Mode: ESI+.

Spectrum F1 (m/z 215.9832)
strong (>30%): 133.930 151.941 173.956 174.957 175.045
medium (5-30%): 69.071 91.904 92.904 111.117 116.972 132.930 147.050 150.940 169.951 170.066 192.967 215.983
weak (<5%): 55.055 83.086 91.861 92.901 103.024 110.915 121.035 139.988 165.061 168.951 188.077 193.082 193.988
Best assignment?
Likely inorganic or metal-containing ion. Estimated probability 0.80. The spectrum may be mixed. Observed at 113 s. Energy setting: 35.

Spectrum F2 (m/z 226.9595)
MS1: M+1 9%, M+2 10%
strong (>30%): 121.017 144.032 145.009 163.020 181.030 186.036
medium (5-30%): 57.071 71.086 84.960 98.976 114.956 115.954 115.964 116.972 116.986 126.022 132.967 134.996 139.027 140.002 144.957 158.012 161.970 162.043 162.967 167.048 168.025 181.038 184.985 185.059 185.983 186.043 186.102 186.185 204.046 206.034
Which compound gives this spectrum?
Not annotated. Observed at 114 s. Energy setting: 35.

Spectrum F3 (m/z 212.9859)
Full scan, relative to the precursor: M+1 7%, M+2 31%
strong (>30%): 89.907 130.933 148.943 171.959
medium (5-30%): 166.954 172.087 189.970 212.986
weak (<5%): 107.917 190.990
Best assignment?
Likely inorganic or metal-containing ion. Estimated probability 0.80. Observed at 114 s. Energy setting: 35.

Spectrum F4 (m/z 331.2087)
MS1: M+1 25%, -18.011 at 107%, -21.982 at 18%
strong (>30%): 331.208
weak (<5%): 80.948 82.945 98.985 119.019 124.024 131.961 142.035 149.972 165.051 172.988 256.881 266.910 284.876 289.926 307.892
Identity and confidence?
Tentative composition C15H32NaO6+. Another ion of the same compound would help confirm this. Observed at 118 s. Energy setting: 35.

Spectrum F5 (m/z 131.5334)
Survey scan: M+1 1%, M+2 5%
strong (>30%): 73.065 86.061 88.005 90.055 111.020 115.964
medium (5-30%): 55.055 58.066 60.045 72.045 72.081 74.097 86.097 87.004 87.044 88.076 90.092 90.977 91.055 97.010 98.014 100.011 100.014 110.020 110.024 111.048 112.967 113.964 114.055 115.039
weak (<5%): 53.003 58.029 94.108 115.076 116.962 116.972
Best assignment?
No confident match or formula. Observed at 122 s. Energy setting: 35.

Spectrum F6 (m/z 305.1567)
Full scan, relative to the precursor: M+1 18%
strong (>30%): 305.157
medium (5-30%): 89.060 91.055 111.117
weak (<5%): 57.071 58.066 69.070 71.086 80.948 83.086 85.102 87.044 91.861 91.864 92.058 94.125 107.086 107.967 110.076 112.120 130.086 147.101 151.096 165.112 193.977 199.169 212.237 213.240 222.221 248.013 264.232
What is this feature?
Likely Hexaethylene glycol, OCCOCCOCCOCCOCCOCCO (C12H26O7, [M+Na]+). Another ion of the same compound would help confirm this. Estimated probability 0.87. Observed at 124 s. Energy setting: 35.

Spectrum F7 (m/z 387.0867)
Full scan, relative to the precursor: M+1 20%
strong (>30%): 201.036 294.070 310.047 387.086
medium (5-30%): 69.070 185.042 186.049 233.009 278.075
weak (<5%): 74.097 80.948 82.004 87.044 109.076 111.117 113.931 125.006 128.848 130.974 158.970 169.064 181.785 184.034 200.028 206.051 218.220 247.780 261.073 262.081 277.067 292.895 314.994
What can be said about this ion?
Peaks explained: 233.009 C12H9OS2+, 201.036 C12H9OS+, 185.042 C12H9S+, 69.070 C5H9+. Tentative composition C24H19OS2+. Observed at 124 s. Energy setting: 35.

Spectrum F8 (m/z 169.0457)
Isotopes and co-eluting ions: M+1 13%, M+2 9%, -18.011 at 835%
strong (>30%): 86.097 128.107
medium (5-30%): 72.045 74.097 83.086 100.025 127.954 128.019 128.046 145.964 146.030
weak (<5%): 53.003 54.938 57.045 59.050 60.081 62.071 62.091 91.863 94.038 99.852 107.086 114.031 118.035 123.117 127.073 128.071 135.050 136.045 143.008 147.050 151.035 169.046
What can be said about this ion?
No confident match or formula. Observed at 125 s. Energy setting: 35.

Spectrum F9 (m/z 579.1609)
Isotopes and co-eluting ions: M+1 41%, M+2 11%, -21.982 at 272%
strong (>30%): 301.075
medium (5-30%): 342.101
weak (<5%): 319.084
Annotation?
Tentative composition C36H30NaO2P2+. Observed at 128 s. Energy setting: 35.

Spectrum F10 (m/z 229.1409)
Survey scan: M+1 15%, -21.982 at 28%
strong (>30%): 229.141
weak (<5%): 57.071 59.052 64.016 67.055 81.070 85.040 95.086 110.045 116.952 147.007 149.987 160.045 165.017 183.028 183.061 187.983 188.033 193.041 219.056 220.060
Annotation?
No annotation. Observed at 131 s. Energy setting: 35.

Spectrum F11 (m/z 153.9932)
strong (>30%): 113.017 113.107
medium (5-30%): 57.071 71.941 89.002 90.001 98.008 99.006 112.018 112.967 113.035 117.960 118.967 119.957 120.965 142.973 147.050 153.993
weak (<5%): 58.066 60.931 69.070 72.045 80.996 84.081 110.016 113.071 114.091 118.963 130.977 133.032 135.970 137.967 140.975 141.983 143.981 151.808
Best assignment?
No confident match or formula. Observed at 132 s. Energy setting: 35.

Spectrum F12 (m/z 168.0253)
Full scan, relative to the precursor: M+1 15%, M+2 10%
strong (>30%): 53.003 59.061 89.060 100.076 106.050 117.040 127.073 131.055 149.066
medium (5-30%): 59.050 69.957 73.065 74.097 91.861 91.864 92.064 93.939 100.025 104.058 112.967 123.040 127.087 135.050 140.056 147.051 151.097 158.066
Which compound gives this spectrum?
Not annotated. Observed at 134 s. Energy setting: 35.

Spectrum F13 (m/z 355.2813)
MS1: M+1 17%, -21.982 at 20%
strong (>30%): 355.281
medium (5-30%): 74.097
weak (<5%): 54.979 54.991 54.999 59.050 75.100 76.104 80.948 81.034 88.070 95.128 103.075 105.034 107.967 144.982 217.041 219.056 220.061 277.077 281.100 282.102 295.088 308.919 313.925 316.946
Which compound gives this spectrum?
Tentative composition C19H40NaO4+. Another ion of the same compound would help confirm this. Observed at 134 s. Energy setting: 35.

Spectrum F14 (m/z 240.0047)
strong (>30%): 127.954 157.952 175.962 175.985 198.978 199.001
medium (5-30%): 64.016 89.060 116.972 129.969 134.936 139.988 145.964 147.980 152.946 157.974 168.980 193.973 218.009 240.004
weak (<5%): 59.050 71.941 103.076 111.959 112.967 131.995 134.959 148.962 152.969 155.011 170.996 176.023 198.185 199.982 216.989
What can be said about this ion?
Likely inorganic or metal-containing ion. Estimated probability 0.80. Observed at 136 s. Energy setting: 35.

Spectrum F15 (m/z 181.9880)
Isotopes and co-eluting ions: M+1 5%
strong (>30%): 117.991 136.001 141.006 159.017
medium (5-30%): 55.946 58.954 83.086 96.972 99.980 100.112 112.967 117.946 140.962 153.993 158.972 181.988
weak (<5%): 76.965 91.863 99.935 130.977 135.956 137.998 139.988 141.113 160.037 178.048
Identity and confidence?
No annotation. Observed at 141 s. Energy setting: 35.

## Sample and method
MS platform: Thermo Q Exactive Orbitrap
Run type: blank
Dataset: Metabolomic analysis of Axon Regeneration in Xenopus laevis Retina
